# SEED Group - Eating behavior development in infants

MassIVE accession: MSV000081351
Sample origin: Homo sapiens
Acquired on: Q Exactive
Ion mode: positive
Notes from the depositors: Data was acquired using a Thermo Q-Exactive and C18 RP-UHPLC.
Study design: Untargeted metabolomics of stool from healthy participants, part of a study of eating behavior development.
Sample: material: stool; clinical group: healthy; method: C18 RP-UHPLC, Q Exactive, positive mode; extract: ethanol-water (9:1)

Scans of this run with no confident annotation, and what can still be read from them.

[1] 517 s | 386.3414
105.0699 (I=100)[C8H9+] 122.0964 (I=73)[C8H12N+] 386.3414 (I=65)[C26H44NO+ precursor] 69.0701 (I=7)[C5H9+] 83.0855 (I=6)[C6H11+] 148.0754 (I=5)[C9H10NO+] 106.0732 (I=4)
Result: A weak lead: FA 18:1 amide of phenethylamine, C26H43NO, [M+H]+. (p = 0.53)

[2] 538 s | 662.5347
355.2630 (I=100)[C24H35O2+] 227.2005 (I=22)[C14H27O2+] 199.1692 (I=11)[C12H23O2+] 159.1168 (I=9)[C12H15+] 337.2520 (I=9)[C24H33O+] 356.2649 (I=8) 373.2727 (I=5)[C24H37O3+] 213.1638 (I=4)[C16H21+] 57.0703 (I=4)[C4H9+] 147.1165 (I=4)[C11H15+] 95.0853 (I=4) 255.2307 (I=4) 227.1432 (I=4) 89.0601 (I=3)
Result: Tentative composition C40H72NO6+. (p = 0.86)

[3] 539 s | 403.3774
89.0597 (I=100) 151.0965 (I=30)[C6H15O4+] 57.0704 (I=19)[C4H9+] 71.0858 (I=19)[C5H11+] 85.1012 (I=16)[C6H13+] 133.0861 (I=15) 107.0702 (I=4)[C4H11O3+] 105.0694 (I=3)
Result: [M+H]+ of C24H50O4; probably 2-[2-(2-octadecoxyethoxy)ethoxy]ethanol, CCCCCCCCCCCCCCCCCCOCCOCCOCCO or a near isomer. Likely class: Organooxygen compounds. (p = 0.72).
Chance of each structure for C24H50O4 [M+H]+: 2-[2-(2-octadecoxyethoxy)ethoxy]ethanol, CCCCCCCCCCCCCCCCCCOCCOCCOCCO 0.72; not listed 0.28

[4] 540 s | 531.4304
531.4305 (I=100)[C36H55N2O+ precursor] 411.3724 (I=15)[C28H47N2+] 121.0644 (I=11)[C8H9O+] 323.2933 (I=3) 105.0703 (I=2)[C8H9+] 389.2520 (I=2) 412.3760 (I=2) 281.8333 (I=2) 262.2973 (I=1)
Result: Tentative composition C36H55N2O+. (p = 0.84)

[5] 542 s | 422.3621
140.1069 (I=100)[C8H14NO+] 158.1176 (I=75)[C8H16NO2+] 71.0494 (I=61)[C4H7O+] 70.0654 (I=31)[C4H8N+] 422.3634 (I=30)[C26H48NO3+ precursor] 98.0964 (I=21)[C6H12N+]
Result: Tentative composition C26H48NO3+. (p = 0.84)

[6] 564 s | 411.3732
411.3732 (I=100)[C28H47N2+ precursor] 105.0699 (I=14)[C8H9+] 394.3485 (I=4) 160.8418 (I=2) 144.0805 (I=2)[C10H10N+] 190.0337 (I=2) 285.1541 (I=2) 141.0723 (I=2) 142.8693 (I=2)
Result: Tentative composition C28H47N2+. (p = 0.84)
